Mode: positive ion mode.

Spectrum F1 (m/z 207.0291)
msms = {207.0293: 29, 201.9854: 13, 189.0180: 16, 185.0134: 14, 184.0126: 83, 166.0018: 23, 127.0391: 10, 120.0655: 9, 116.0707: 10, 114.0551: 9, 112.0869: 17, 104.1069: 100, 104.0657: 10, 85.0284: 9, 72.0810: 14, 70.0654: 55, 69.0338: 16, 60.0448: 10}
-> Neutral losses: H2O to 189.0180. Small ions: 85.0284 C4H5O2+, 60.0448 C2H6NO+. No confident formula. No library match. It comes off at 0.4 min.

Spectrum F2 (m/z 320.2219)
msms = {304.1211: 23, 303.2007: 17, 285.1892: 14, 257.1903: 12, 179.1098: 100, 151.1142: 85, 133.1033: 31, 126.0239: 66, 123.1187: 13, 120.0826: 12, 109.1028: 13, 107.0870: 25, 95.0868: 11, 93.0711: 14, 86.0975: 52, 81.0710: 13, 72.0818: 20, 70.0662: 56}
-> Small ions: 86.0975 C5H12N+, 81.0710 C6H9+, 72.0818 C4H10N+, 70.0662 C4H8N+. Possible markers: 86.0975 (leucine or isoleucine immonium), 70.0662 (proline immonium). No confident formula. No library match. It comes off at 2.6 min.

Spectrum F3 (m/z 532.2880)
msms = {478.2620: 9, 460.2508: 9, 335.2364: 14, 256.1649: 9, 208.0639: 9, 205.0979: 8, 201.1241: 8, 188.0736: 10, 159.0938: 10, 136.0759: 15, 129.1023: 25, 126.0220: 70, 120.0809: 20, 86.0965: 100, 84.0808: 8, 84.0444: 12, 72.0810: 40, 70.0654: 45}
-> Small ions: 120.0809 C8H10N+, 86.0965 C5H12N+, 84.0808 C5H10N+, 84.0444 C4H6NO+, 72.0810 C4H10N+, 70.0654 C4H8N+. Possible markers: 120.0809 (phenylalanine immonium), 86.0965 (leucine or isoleucine immonium), 70.0654 (proline immonium). No confident formula. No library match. It comes off at 2.7 min.

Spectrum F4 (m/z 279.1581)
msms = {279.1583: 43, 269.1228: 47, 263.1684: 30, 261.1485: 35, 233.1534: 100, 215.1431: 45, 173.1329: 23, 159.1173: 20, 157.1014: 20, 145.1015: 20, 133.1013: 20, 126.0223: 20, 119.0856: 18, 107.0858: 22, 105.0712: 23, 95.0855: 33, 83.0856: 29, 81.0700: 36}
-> Neutral losses: H2O to 261.1485, CH2O2 to 233.1534, CH2O2 + H2O to 215.1431, C6H10O4 to 133.1013. Small ions: 173.1329 C13H17+, 157.1014 C12H13+, 145.1015 C11H13+, 133.1013 C10H13+, 107.0858 C8H11+, 95.0855 C7H11+, 83.0856 C6H11+, 81.0700 C6H9+. No confident formula. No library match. It comes off at 3.2 min.

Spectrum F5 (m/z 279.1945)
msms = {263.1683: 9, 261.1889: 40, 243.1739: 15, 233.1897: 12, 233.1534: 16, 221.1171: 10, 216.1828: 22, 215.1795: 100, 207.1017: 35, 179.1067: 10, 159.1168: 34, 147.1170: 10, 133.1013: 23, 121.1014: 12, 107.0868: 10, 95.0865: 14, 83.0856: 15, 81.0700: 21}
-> Neutral losses: 2 H2O to 243.1739, CH2O2 to 233.1897, C2H6O to 233.1534, CH2O2 + H2O to 215.1795. Assigned ions: 215.1795 C16H23+, 207.1017 C12H15O3+. Likely formula C17H26O3 ([M+H]+, ion C17H27O3+). It comes off at 3.4 min.

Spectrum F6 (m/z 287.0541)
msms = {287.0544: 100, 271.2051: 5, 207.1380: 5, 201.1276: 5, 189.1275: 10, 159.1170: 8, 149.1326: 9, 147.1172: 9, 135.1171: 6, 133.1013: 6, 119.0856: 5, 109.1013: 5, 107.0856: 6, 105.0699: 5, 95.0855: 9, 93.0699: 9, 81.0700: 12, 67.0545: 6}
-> Small ions: 119.0856 C9H11+, 105.0699 C8H9+, 93.0699 C7H9+, 81.0700 C6H9+, 67.0545 C5H7+. No confident formula. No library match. It comes off at 3.8 min.

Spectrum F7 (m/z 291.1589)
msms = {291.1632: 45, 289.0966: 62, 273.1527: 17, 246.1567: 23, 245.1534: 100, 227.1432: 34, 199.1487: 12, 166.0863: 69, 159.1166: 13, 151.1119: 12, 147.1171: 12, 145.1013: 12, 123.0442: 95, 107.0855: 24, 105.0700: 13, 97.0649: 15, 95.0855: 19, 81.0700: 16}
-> Neutral losses: CH2O2 to 245.1534, CH2O2 + H2O to 227.1432, C5H8O4 to 159.1166, C6H10O4 to 145.1013. The ion is C17H23O4+. A better scan would help confirm this. It comes off at 3.8 min.

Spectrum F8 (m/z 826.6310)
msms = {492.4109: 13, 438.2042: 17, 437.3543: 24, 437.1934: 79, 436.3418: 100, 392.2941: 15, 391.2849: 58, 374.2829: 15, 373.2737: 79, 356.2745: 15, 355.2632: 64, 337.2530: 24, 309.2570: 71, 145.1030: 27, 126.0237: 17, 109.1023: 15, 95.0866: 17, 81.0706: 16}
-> Small ions: 109.1023 C8H13+, 95.0866 C7H11+, 81.0706 C6H9+. No confident formula. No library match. It comes off at 4.8 min.

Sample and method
Sample origin: Mus musculus
Instrument: Q-Exactive
Preparation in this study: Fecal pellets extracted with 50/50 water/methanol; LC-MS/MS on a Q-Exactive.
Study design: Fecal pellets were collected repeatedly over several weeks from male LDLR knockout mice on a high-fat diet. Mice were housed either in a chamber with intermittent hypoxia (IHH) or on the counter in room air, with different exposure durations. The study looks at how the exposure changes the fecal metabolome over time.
Treatment: intermittent hypoxia (IHH)
Genotype: LDLR knockout
Medium: high-fat diet
Cage: 9
Setting: In chamber
Extract: 50/50 water/methanol
Material: feces
Time: collection 6
Dose: 4 weeks
Latitude and longitude as deposited: 32.84 N, 117.26 W
Dataset: Mouse Fecal Metabolites
